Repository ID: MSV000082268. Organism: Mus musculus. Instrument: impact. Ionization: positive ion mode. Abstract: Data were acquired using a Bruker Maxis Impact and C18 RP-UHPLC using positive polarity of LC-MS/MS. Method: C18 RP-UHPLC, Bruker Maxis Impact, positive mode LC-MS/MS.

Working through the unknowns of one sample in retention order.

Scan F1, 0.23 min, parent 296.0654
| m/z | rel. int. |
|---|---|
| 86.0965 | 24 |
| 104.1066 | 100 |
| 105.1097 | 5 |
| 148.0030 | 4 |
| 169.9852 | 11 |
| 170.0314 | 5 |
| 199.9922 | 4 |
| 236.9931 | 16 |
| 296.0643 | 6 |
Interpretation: Likely Glycero-3-phosphocholine, C[N+](C)(C)CCOP(=O)([O-])OCC(O)CO (C8H20NO6P, [M+K]+). Likely class: Glycerophospholipids.
Candidates for C8H20NO6P [M+K]+, with the chance of each: 0.82 Glycero-3-phosphocholine, C[N+](C)(C)CCOP(=O)([O-])OCC(O)CO; 0.18 other
Peak formulas, by exact mass: 86.0965 = C5H12N+; 104.1066 = C5H14NO+ choline; 236.9931 = C5H11KO6P+ (*CCOP(=O)([O-])OCC(O)CO); 296.0643 = C8H20KNO6P+ precursor

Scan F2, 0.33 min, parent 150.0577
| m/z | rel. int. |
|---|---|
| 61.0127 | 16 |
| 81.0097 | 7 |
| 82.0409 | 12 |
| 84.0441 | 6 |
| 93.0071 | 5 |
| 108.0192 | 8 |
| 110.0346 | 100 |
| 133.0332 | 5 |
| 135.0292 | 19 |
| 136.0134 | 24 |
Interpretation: Ion formula probably C5H12NO2S+. Much of the strong signal is not assigned to this ion.

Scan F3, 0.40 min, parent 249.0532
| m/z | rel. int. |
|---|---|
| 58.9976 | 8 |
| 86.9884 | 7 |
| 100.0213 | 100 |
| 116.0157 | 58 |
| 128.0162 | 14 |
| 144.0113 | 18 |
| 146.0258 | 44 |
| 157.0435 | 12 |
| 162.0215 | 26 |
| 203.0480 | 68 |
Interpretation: Likely formula C8H12N2O5S ([M+H]+, ion C8H13N2O5S+). Likely class: Carboxylic acids and derivatives. A better scan would help confirm this.
Candidates for C8H12N2O5S [M+H]+, with the chance of each: 0.14 CC1(C(=O)O)NC(C(=O)NCC(=O)O)CS1 (in silico); 0.86 other
Peak formulas, by exact mass: 100.0213 = C4H6NS+; 116.0157 = C4H6NOS+; 128.0162 = C5H6NOS+; 144.0113 = C5H6NO2S+; 146.0258 = C5H8NO2S+; 157.0435 = C6H9N2OS+ loss of C2H4O4; 162.0215 = C5H8NO3S+ loss of C3H5NO2; 203.0480 = C7H11N2O3S+ loss of CH2O2

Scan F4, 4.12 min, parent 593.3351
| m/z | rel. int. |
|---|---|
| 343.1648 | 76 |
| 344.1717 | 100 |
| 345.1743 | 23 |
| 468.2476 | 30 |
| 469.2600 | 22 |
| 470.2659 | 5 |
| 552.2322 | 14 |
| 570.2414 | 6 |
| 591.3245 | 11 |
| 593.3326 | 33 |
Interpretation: Likely formula C33H44N4O6 ([M+H]+, ion C33H45N4O6+). Likely class: Tetrapyrroles and derivatives.
Candidates for C33H44N4O6 [M+H]+, with the chance of each: 0.12 CCC1=C(C)C(=O)NC1CC1=NC(=Cc2[nH]c(CC3NC(=O)C(CC)C3C)c(C)c2CCC(=O)O)C(CCC(=O)O)=C1C (in silico); 0.04 CCC=C(C)C(Cc1[nH]c(C=C2N=C(CC3NC(=O)C(C)=C3CC)C(C)=C2CCC(=O)O)c(CCC(=O)O)c1C)NC=O; 0.84 other
Peak formulas, by exact mass: 343.1648 = C19H23N2O4+; 344.1717 = C19H24N2O4+•; 468.2476 = C26H34N3O5+; 593.3326 = C33H45N4O6+ precursor

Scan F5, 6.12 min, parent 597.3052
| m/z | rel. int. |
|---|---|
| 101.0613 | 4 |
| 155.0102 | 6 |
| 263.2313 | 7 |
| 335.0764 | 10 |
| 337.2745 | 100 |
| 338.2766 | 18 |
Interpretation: A weak lead: LPI 18:2, C27H49O12P, [M+H]+.
Peak formulas, by exact mass: 155.0102 = C3H8O5P+; 337.2745 = C21H37O3+

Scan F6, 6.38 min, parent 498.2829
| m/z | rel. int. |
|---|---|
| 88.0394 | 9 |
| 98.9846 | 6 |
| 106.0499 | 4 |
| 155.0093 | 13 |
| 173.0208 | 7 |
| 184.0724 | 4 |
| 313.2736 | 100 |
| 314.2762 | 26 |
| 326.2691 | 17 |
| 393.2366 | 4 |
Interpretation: Probably LPS 16:0, C22H44NO9P, as [M+H]+.
Peak formulas, by exact mass: 88.0394 = C3H6NO2+; 98.9846 = H4O4P+; 155.0093 = C3H8O5P+; 173.0208 = C3H10O6P+; 184.0724 = C5H15NO4P+; 313.2736 = C19H37O3+; 326.2691 = C19H36NO3+

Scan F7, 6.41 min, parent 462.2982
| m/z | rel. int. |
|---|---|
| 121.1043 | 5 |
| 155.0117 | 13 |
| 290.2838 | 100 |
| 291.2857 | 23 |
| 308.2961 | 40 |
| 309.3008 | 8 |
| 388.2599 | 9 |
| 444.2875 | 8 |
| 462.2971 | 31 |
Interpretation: Probably LPE O-18:3, C23H44NO6P, as [M+H]+.
Peak formulas, by exact mass: 290.2838 = C20H36N+; 308.2961 = C20H38NO+; 388.2599 = C20H39NO4P+ loss of C3H6O2; 444.2875 = C23H43NO5P+ loss of H2O; 462.2971 = C23H45NO6P+ precursor

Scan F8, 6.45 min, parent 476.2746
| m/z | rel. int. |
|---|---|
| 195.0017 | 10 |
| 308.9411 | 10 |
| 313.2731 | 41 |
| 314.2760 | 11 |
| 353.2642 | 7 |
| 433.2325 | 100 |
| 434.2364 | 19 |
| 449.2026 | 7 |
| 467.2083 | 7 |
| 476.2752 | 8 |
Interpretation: A weak lead: LPE 16:0, C21H44NO7P, [M+Na]+.
Peak formulas, by exact mass: 195.0017 = C3H9NaO6P+; 313.2731 = C19H37O3+; 353.2642 = C19H38NaO4+; 433.2325 = C19H39NaO7P+ loss of C2H5N; 476.2752 = C21H44NNaO7P+ precursor

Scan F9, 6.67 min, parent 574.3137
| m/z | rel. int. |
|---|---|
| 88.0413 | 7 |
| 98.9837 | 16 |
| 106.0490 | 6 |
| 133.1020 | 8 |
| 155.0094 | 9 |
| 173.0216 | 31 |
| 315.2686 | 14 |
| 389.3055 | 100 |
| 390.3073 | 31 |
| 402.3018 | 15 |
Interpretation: A weak lead: LPS 22:4, C28H48NO9P, [M+H]+.
Peak formulas, by exact mass: 98.9837 = H4O4P+; 106.0490 = C3H8NO3+; 133.1020 = C10H13+; 155.0094 = C3H8O5P+; 173.0216 = C3H10O6P+; 315.2686 = C22H35O+; 389.3055 = C25H41O3+; 402.3018 = C25H40NO3+

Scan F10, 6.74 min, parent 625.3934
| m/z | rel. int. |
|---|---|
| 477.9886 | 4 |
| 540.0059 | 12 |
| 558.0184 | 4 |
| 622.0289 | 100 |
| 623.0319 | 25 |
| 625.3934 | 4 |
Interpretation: Composition C32H58NaO10+; not identified further. This ion alone may not settle the call. Much of the strong signal is not assigned to this ion.

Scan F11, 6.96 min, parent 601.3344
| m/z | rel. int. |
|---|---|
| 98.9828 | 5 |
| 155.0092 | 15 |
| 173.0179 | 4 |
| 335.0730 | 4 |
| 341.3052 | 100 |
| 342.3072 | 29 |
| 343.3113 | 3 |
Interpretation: Probably LPI 18:0, C27H53O12P, as [M+H]+.
Peak formulas, by exact mass: 98.9828 = H4O4P+; 155.0092 = C3H8O5P+; 335.0730 = C9H20O11P+; 341.3052 = C21H41O3+

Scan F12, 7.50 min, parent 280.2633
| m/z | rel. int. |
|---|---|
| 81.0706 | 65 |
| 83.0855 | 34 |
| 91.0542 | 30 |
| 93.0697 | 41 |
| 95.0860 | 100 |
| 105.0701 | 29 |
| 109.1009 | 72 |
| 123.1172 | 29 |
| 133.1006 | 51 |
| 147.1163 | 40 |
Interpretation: Probably FA 18:2 amide, C18H33NO, as [M+H]+.
Peak formulas, by exact mass: 81.0706 = C6H9+; 83.0855 = C6H11+; 91.0542 = C7H7+; 93.0697 = C7H9+; 95.0860 = C7H11+; 105.0701 = C8H9+; 109.1009 = C8H13+; 123.1172 = C9H15+; 133.1006 = C10H13+; 147.1163 = C11H15+

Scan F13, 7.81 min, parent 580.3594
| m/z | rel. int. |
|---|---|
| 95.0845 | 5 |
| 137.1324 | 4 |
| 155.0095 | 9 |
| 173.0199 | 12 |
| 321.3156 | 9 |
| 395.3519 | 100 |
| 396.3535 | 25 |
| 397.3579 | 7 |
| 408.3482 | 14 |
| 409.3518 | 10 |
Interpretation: A weak lead: LPS 22:1, C28H54NO9P, [M+H]+.
Peak formulas, by exact mass: 95.0845 = C7H11+; 155.0095 = C3H8O5P+; 173.0199 = C3H10O6P+; 321.3156 = C22H41O+; 395.3519 = C25H47O3+; 408.3482 = C25H46NO3+

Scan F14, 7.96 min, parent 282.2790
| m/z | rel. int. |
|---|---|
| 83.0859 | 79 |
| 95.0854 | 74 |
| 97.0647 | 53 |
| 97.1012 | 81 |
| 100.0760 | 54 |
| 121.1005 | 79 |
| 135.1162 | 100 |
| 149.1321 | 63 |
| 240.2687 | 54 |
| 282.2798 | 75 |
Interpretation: A weak lead: FA 18:1 amide, C18H35NO, [M+H]+.
Peak formulas, by exact mass: 83.0859 = C6H11+; 95.0854 = C7H11+; 97.0647 = C6H9O+; 97.1012 = C7H13+; 100.0760 = C5H10NO+; 121.1005 = C9H13+; 135.1162 = C10H15+; 149.1321 = C11H17+; 240.2687 = C16H34N+ loss of C2H2O; 282.2798 = C18H36NO+ precursor

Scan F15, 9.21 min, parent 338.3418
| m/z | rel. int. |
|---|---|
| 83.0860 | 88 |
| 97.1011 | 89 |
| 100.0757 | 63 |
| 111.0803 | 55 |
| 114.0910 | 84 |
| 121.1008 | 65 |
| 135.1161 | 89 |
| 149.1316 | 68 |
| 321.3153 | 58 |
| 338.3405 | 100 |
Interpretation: Likely formula C22H43NO ([M+H]+, ion C22H44NO+). Likely class: Fatty Acyls.
Peak formulas, by exact mass: 83.0860 = C6H11+; 97.1011 = C7H13+; 100.0757 = C5H10NO+; 111.0803 = C7H11O+; 114.0910 = C6H12NO+; 121.1008 = C9H13+; 135.1161 = C10H15+; 149.1316 = C11H17+; 321.3153 = C22H41O+ loss of NH3; 338.3405 = C22H44NO+ precursor

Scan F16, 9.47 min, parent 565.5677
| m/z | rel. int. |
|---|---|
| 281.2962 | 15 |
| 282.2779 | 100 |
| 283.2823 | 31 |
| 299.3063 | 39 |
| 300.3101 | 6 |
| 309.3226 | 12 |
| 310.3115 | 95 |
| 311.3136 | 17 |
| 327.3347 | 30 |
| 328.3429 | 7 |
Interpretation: Likely N-[2-(hexadecanoylamino)ethyl]octadecanamide, CCCCCCCCCCCCCCCCCC(=O)NCCNC(=O)CCCCCCCCCCCCCCC or a close isomer (C36H72N2O2, [M+H]+). Likely class: Fatty Acyls.
Candidates for C36H72N2O2 [M+H]+, with the chance of each: 0.73 N-[2-(hexadecanoylamino)ethyl]octadecanamide, CCCCCCCCCCCCCCCCCC(=O)NCCNC(=O)CCCCCCCCCCCCCCC; 0.27 other
Peak formulas, by exact mass: 281.2962 = C18H37N2+; 282.2779 = C18H36NO+; 299.3063 = C18H39N2O+; 310.3115 = C20H40NO+; 327.3347 = C20H43N2O+

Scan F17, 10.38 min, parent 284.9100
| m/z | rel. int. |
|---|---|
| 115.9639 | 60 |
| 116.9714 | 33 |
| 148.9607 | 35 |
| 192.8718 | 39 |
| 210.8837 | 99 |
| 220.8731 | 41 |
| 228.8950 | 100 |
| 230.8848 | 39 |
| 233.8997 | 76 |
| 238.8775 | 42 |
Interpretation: Likely inorganic or metal-containing ion.

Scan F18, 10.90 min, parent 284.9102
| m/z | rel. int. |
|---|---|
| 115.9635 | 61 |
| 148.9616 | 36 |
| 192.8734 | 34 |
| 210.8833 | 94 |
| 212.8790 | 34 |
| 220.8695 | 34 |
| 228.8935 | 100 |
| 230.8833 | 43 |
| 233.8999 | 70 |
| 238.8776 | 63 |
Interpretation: Likely inorganic or metal-containing ion.

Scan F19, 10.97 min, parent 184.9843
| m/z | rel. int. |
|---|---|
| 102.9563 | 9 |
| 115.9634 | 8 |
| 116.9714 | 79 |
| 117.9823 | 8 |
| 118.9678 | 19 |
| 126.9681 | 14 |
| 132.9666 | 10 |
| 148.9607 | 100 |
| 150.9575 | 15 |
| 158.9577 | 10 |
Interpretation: Likely inorganic or metal-containing ion.

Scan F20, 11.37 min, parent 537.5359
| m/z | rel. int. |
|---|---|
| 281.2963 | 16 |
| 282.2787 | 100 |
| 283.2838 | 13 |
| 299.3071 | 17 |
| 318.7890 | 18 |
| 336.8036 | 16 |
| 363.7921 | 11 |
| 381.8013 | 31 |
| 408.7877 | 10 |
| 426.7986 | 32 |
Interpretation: Tentatively N-[2-(hexadecanoylamino)ethyl]hexadecanamide, CCCCCCCCCCCCCCCC(=O)NCCNC(=O)CCCCCCCCCCCCCCC or a related isomer (C34H68N2O2, [M+H]+). Likely class: Fatty Acyls.
Candidates for C34H68N2O2 [M+H]+, with the chance of each: 0.65 N-[2-(hexadecanoylamino)ethyl]hexadecanamide, CCCCCCCCCCCCCCCC(=O)NCCNC(=O)CCCCCCCCCCCCCCC; 0.35 other
Peak formulas, by exact mass: 281.2963 = C18H37N2+; 282.2787 = C18H36NO+; 299.3071 = C18H39N2O+

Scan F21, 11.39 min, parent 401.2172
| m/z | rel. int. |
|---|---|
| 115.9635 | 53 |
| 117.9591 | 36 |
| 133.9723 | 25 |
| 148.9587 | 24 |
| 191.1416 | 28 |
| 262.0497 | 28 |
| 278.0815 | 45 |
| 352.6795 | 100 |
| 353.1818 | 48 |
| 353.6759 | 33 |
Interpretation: Likely metal adduct ion.

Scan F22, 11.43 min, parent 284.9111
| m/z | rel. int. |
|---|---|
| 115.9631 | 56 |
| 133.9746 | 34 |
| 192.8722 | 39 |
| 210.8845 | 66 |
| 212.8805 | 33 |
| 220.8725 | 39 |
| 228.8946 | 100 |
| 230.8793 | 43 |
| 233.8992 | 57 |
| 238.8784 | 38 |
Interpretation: Likely inorganic or metal-containing ion.

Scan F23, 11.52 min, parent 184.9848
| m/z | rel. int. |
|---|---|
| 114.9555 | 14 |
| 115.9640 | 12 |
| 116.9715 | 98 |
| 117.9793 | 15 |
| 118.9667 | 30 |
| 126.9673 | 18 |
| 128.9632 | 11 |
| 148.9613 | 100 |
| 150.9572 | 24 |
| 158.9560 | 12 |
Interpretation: Likely inorganic or metal-containing ion.

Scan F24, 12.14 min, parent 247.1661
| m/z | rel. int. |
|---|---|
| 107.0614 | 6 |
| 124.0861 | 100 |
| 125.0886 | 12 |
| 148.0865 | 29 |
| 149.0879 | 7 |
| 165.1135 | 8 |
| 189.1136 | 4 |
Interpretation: Ion formula probably C12H19N6+.
Peak formulas, by exact mass: 124.0861 = C6H10N3+; 148.0865 = C8H10N3+ loss of C4H9N3; 165.1135 = C8H13N4+ loss of C4H6N2

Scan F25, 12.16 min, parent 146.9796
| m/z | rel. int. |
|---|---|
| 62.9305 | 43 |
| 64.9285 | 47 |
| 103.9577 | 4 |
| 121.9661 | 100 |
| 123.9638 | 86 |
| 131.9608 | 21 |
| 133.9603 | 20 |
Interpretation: Likely inorganic or metal-containing ion.

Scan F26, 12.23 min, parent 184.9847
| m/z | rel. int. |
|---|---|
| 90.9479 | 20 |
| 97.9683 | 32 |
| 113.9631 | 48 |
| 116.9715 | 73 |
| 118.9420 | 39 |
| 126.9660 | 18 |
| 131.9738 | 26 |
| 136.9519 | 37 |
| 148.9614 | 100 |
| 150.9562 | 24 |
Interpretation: Likely inorganic or metal-containing ion.

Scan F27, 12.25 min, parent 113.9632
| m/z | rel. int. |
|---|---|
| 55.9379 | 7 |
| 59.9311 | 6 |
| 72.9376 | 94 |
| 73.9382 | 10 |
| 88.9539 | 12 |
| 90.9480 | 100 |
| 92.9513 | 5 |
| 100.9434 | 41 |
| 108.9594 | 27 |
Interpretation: Likely inorganic or metal-containing ion.
